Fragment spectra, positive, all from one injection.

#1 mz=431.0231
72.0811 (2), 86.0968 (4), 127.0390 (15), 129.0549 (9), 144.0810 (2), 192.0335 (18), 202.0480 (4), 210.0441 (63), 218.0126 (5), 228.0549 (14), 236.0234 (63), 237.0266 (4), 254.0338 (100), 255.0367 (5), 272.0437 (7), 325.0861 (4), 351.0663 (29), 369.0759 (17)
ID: Losses from the precursor: SO3 to 351.0663. Fragments with one fitting formula: 129.0549 C6H9O3+. Candidate ion formulas, none certain: C15H15N2O9S2+ (90% of fragment height). Retention time: 86 s.

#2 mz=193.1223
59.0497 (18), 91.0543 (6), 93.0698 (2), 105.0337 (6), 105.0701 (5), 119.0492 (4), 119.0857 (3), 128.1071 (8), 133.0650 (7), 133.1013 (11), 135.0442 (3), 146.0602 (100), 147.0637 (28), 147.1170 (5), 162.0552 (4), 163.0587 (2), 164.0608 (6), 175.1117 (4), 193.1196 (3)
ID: Best ion formula, uncertain: C12H17O2+. Some main peaks are unassigned, so the spectrum may be mixed. Retention time: 91 s.

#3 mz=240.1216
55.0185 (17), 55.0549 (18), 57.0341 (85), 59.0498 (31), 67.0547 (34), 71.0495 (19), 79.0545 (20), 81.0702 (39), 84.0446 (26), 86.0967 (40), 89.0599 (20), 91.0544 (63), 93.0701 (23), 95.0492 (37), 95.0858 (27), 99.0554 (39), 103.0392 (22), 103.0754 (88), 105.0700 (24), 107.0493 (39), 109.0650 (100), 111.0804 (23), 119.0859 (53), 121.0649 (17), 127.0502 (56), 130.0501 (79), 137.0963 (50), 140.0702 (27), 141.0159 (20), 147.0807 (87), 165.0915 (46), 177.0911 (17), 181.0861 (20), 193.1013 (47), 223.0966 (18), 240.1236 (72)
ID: Ion C12H18NO4+, likely [M+H]+ of C12H17NO4; structure open. Estimated probability 0.80. Retention time: 81 s.
Peak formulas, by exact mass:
- 240.1236: precursor
- 223.0966: C12H15O4+ loss of NH3
- 181.0861: C10H13O3+ loss of C2H5NO
- 177.0911: C11H13O2+ loss of CH5NO2
- 165.0915: C10H13O2+ loss of C2H5NO2
- 147.0807: C10H11O+ loss of C2H7NO3
- 140.0702: C7H10NO2+
- 137.0963: C9H13O+
- 130.0501: C5H8NO3+
- 121.0649: C8H9O+
- 119.0859: C9H11+
- 111.0804: C7H11O+
- 109.0650: C7H9O+
- 107.0493: C7H7O+
- 105.0700: C8H9+
- 103.0754: C5H11O2+
- 103.0392: C4H7O3+
- 95.0858: C7H11+
- 95.0492: C6H7O+
- 93.0701: C7H9+
- 91.0544: C7H7+
- 89.0599: C4H9O2+
- 86.0967: C5H12N+
- 84.0446: C4H6NO+
- 81.0702: C6H9+
- 79.0545: C6H7+
- 71.0495: C4H7O+
- 67.0547: C5H7+
- 59.0498: C3H7O+
- 57.0341: C3H5O+
- 55.0549: C4H7+
- 55.0185: C3H3O+

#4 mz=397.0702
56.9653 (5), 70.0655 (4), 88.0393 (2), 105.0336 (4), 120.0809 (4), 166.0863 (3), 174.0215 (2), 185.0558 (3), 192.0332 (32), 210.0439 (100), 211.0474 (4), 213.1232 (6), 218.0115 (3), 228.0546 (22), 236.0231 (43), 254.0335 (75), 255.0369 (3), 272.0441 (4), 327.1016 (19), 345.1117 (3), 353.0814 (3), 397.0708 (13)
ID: Candidate ion formulas, none certain: C16H17N2O8S+ (88% of fragment height). The first would be C16H16N2O8S as [M+H]+. Assuming C16H17N2O8S+: fragment formulas: 254.0335 C7H12NO7S+, 236.0231 C7H10NO6S+, 210.0439 C6H12NO5S+, 192.0332 C6H10NO4S+, 120.0809 C8H10N+, 105.0336 C7H5O+, 70.0655 C4H8N+. Retention time: 88 s.

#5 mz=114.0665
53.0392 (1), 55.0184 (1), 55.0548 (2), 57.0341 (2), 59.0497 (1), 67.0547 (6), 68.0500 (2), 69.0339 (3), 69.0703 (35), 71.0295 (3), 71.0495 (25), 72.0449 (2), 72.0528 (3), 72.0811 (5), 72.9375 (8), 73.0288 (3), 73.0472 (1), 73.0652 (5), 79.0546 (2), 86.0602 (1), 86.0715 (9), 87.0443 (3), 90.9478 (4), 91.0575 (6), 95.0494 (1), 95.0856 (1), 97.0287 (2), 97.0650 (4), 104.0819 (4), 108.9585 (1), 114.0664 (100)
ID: Best ion formula, uncertain: C4H8N3O+. This spectrum alone may not be enough to confirm it. Retention time: 90 s.

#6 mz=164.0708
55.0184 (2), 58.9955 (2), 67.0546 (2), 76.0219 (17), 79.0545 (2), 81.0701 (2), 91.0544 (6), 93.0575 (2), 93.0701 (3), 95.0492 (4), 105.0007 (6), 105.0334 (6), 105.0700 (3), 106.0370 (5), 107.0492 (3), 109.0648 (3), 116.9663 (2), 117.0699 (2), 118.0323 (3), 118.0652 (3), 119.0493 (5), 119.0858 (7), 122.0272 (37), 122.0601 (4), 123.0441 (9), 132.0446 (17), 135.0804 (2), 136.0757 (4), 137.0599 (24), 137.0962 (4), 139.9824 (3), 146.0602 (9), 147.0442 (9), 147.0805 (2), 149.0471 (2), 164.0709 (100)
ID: Composition C9H10NO2+; not identified further. Possibly formed in the source. Estimated probability 0.98. Retention time: 84 s.
Peak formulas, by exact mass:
- 164.0709: precursor
- 147.0442: C9H7O2+ loss of NH3
- 146.0602: C9H8NO+ loss of H2O
- 137.0599: C8H9O2+ loss of HCN
- 136.0757: C8H10NO+ loss of CO
- 132.0446: C8H6NO+ loss of CH4O
- 123.0441: C7H7O2+ loss of C2H3N
- 122.0601: C7H8NO+ loss of C2H2O
- 119.0493: C8H7O+ loss of CH3NO
- 118.0652: C8H8N+ loss of CH2O2
- 109.0648: C7H9O+ loss of C2HNO
- 107.0492: C7H7O+ loss of C2H3NO
- 105.0700: C8H9+ loss of CHNO2
- 105.0334: C7H5O+ loss of C2H5NO
- 95.0492: C6H7O+ loss of C3H3NO
- 93.0701: C7H9+ loss of C2HNO2
- 91.0544: C7H7+ loss of C2H3NO2
- 81.0701: C6H9+ loss of C3HNO2
- 79.0545: C6H7+ loss of C3H3NO2
- 67.0546: C5H7+ loss of C4H3NO2
- 55.0184: C3H3O+

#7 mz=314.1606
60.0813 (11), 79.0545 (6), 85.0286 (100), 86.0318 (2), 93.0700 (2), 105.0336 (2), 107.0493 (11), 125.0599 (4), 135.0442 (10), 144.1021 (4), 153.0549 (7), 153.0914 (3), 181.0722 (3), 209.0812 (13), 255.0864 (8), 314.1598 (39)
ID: Ion C15H24NO6+, likely [M+H]+ of C15H23NO6; structure open. Estimated probability 0.94. Retention time: 87 s.
Peak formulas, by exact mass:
- 314.1598: precursor
- 255.0864: C12H15O6+ loss of C3H9N
- 209.0812: C11H13O4+
- 153.0549: C8H9O3+
- 135.0442: C8H7O2+
- 107.0493: C7H7O+
- 85.0286: C4H5O2+
- 79.0545: C6H7+
- 60.0813: C3H10N+

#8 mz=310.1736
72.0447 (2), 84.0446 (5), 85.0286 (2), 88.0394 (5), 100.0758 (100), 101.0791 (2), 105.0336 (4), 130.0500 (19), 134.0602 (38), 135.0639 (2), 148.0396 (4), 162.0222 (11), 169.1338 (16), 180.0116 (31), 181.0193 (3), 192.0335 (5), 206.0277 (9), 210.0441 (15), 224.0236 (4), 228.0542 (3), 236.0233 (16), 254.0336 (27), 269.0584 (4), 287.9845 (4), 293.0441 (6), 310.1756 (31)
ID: Fragments with one fitting formula: 169.1338 C9H17N2O+, 130.0500 C5H8NO3+, 100.0758 C5H10NO+, 88.0394 C3H6NO2+, 84.0446 C4H6NO+. Retention time: 89 s.

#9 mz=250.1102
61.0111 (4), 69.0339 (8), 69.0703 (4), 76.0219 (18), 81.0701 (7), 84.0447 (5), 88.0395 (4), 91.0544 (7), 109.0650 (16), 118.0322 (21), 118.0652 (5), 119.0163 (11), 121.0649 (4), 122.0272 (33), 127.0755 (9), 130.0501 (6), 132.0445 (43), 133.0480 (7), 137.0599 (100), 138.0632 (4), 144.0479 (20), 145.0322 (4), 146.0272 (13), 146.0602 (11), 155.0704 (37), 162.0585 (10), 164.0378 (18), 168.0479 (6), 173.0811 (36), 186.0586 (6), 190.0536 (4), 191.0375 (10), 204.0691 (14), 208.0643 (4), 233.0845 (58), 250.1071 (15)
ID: Best ion formula, uncertain: C10H20NO4S+. Estimated probability 0.81. Retention time: 86 s.
Peak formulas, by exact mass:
- 233.0845: C10H17O4S+ loss of NH3
- 208.0643: C7H14NO4S+ loss of C3H6
- 204.0691: C8H14NO3S+ loss of C2H6O
- 191.0375: C7H11O4S+ loss of C3H9N
- 190.0536: C7H12NO3S+ loss of C3H8O
- 186.0586: C8H12NO2S+ loss of C2H8O2
- 173.0811: C8H13O4+ loss of C2H7NS
- 168.0479: C8H10NOS+ loss of C2H10O3
- 164.0378: C5H10NO3S+ loss of C5H10O
- 162.0585: C6H12NO2S+ loss of C4H8O2
- 155.0704: C8H11O3+ loss of C2H9NOS
- 146.0602: C9H8NO+
- 146.0272: C5H8NO2S+
- 144.0479: C6H10NOS+
- 137.0599: C8H9O2+
- 132.0445: C8H6NO+
- 130.0501: C5H8NO3+
- 127.0755: C7H11O2+
- 122.0272: C3H8NO2S+
- 119.0163: C4H7O2S+
- 118.0652: C8H8N+
- 118.0322: C4H8NOS+
- 109.0650: C7H9O+
- 91.0544: C7H7+
- 88.0395: C3H6NO2+
- 84.0447: C4H6NO+
- 81.0701: C6H9+
- 76.0219: C2H6NS+
- 69.0703: C5H9+
- 69.0339: C4H5O+

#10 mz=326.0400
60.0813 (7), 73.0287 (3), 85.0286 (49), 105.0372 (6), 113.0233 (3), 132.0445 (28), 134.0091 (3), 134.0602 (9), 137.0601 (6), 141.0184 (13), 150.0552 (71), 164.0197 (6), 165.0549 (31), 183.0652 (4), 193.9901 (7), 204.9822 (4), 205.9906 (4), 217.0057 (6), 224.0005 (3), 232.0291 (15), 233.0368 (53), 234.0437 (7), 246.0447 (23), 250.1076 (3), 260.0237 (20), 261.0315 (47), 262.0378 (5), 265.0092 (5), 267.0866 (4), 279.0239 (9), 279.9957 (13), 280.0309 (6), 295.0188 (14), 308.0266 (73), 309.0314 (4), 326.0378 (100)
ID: Likely Urothion, CSc1c(C(O)CO)sc2nc3nc(N)[nH]c(=O)c3nc12 (C11H11N5O3S2, [M+H]+). Estimated probability 0.76. Retention time: 82 s.
Ranked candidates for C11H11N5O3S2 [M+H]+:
- 0.76 Urothion, CSc1c(C(O)CO)sc2nc3nc(N)[nH]c(=O)c3nc12
- 0.24 other
Peak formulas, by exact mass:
- 326.0378: precursor
- 308.0266: C11H10N5O2S2+ loss of H2O
- 295.0188: C10H9N5O2S2+•
- 279.9957: C9H6N5O2S2+ loss of C2H6O
- 279.0239: C10H9N5OS2+•
- 261.0315: C10H7N5O2S+•
- 260.0237: C10H6N5O2S+ loss of CH6OS
- 246.0447: C10H8N5OS+ loss of CH4O2S
- 234.0437: C9H8N5OS+ loss of C2H4O2S
- 233.0368: C9H7N5OS+•
- 232.0291: C9H6N5OS+ loss of C2H6O2S
- 150.0552: C8H8NO2+
- 137.0601: C8H9O2+
- 134.0602: C8H8NO+
- 132.0445: C8H6NO+
- 85.0286: C4H5O2+

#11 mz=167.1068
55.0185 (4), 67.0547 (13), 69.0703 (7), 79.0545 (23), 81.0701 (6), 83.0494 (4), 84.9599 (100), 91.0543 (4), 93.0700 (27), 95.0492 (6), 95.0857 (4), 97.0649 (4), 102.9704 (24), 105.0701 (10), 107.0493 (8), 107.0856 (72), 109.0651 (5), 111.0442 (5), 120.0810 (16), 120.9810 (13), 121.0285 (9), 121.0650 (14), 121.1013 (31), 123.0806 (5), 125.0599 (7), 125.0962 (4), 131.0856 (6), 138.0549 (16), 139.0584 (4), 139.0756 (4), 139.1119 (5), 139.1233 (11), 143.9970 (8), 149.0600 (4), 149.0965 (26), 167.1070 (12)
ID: Losses from the precursor: H2O to 149.0965, CH2O2 to 121.1013, C2H6O to 121.0650, C2H4O2 to 107.0856. Fragments with one fitting formula: 149.0965 C10H13O+, 139.1119 C9H15O+, 125.0599 C7H9O2+, 121.1013 C9H13+, 121.0650 C8H9O+, 120.0810 C8H10N+, 109.0651 C7H9O+, 107.0856 C8H11+, 107.0493 C7H7O+, 105.0701 C8H9+, 95.0492 C6H7O+, 93.0700 C7H9+, 81.0701 C6H9+, 79.0545 C6H7+, 69.0703 C5H9+, 67.0547 C5H7+. Possible markers: 120.0810 (phenylalanine immonium). Retention time: 85 s.

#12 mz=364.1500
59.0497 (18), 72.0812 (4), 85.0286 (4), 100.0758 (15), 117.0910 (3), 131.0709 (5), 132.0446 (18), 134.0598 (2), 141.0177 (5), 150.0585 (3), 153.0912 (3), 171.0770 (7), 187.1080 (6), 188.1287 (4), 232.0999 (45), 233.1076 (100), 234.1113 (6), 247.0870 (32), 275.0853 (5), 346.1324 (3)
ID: Candidate ion formulas, none certain: C17H22N3O6+ (91% of fragment height). The first would be C17H21N3O6 as [M+H]+. Assuming C17H22N3O6+: assigned ions: 247.0870 C16H11N2O+, 233.1076 C16H13N2+, 188.1287 C9H18NO3+, 187.1080 C8H15N2O3+, 171.0770 C7H11N2O3+, 141.0177 C6H5O4+, 132.0446 C8H6NO+, 131.0709 C6H11O3+, 100.0758 C5H10NO+, 85.0286 C4H5O2+, 59.0497 C3H7O+. Retention time: 82 s.

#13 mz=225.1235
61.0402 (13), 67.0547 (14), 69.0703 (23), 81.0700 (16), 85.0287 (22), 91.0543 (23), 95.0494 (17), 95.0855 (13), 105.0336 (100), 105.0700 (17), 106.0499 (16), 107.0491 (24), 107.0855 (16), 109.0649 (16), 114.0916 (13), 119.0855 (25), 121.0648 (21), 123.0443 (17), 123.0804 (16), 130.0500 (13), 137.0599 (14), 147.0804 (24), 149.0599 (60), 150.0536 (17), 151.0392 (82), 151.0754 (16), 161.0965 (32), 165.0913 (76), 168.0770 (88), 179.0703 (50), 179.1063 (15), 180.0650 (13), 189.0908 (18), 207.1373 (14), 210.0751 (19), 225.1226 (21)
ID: Best ion formula, uncertain: C11H17N2O3+. Estimated probability 0.83. Retention time: 89 s.
Peak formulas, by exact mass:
- 225.1226: precursor
- 180.0650: C9H10NO3+ loss of C2H7N
- 179.0703: C10H11O3+ loss of CH6N2
- 165.0913: C10H13O2+ loss of CH4N2O
- 151.0754: C9H11O2+ loss of C2H6N2O
- 151.0392: C8H7O3+ loss of C3H10N2
- 149.0599: C9H9O2+ loss of C2H8N2O
- 147.0804: C10H11O+ loss of CH6N2O2
- 137.0599: C8H9O2+ loss of C3H8N2O
- 130.0500: C5H8NO3+ loss of C6H9N
- 123.0804: C8H11O+
- 123.0443: C7H7O2+
- 121.0648: C8H9O+
- 119.0855: C9H11+
- 114.0916: C6H12NO+
- 109.0649: C7H9O+
- 107.0855: C8H11+
- 107.0491: C7H7O+
- 106.0499: C3H8NO3+
- 105.0700: C8H9+
- 105.0336: C7H5O+
- 95.0855: C7H11+
- 95.0494: C6H7O+
- 91.0543: C7H7+
- 85.0287: C4H5O2+
- 81.0700: C6H9+
- 69.0703: C5H9+
- 67.0547: C5H7+

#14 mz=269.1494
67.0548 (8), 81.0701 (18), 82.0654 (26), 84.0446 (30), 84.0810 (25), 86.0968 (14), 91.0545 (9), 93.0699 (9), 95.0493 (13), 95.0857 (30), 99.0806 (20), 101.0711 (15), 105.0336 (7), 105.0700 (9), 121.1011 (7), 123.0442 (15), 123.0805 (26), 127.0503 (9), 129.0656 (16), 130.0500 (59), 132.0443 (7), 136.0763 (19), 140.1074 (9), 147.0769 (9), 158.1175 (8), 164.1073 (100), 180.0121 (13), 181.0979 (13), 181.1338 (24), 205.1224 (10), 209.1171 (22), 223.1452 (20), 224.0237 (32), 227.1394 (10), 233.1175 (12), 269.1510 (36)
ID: Ion C13H21N2O4+, likely [M+H]+ of C13H20N2O4; structure open. Estimated probability 0.84. Retention time: 83 s.
Peak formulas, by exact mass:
- 269.1510: precursor
- 227.1394: C11H19N2O3+ loss of C2H2O
- 223.1452: C12H19N2O2+ loss of CH2O2
- 209.1171: C12H17O3+ loss of CH4N2O
- 181.1338: C10H17N2O+ loss of C3H4O3
- 181.0979: C9H13N2O2+ loss of C4H8O2
- 164.1073: C10H14NO+
- 158.1175: C8H16NO2+
- 147.0769: C5H11N2O3+
- 140.1074: C8H14NO+
- 136.0763: C8H10NO+
- 132.0443: C8H6NO+
- 130.0500: C5H8NO3+
- 129.0656: C5H9N2O2+
- 127.0503: C5H7N2O2+
- 123.0805: C8H11O+
- 123.0442: C7H7O2+
- 121.1011: C9H13+
- 105.0700: C8H9+
- 105.0336: C7H5O+
- 101.0711: C4H9N2O+
- 99.0806: C6H11O+
- 95.0857: C7H11+
- 95.0493: C6H7O+
- 93.0699: C7H9+
- 91.0545: C7H7+
- 86.0968: C5H12N+
- 84.0810: C5H10N+
- 84.0446: C4H6NO+
- 82.0654: C5H8N+
- 81.0701: C6H9+
- 67.0548: C5H7+

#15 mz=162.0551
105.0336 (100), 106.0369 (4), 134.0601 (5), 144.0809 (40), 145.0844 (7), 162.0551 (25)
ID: Composition C9H8NO2+; not identified further. This scan alone may not settle the call. Estimated probability 0.98. Retention time: 89 s.
Peak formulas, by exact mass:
- 162.0551: precursor
- 134.0601: C8H8NO+ loss of CO
- 105.0336: C7H5O+ loss of C2H3NO

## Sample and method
Organism: Homo sapiens
Mass spectrometer: Q Exactive
Study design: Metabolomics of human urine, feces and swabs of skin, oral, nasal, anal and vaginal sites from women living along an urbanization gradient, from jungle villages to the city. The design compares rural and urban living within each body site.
Material: urine
Extract: methanol
Method: C18 positive ESI, Q Exactive
Clinical group: healthy
Title: Amerindians UrbanizationGradient
Keywords: feces, urine, skin, urban
Repository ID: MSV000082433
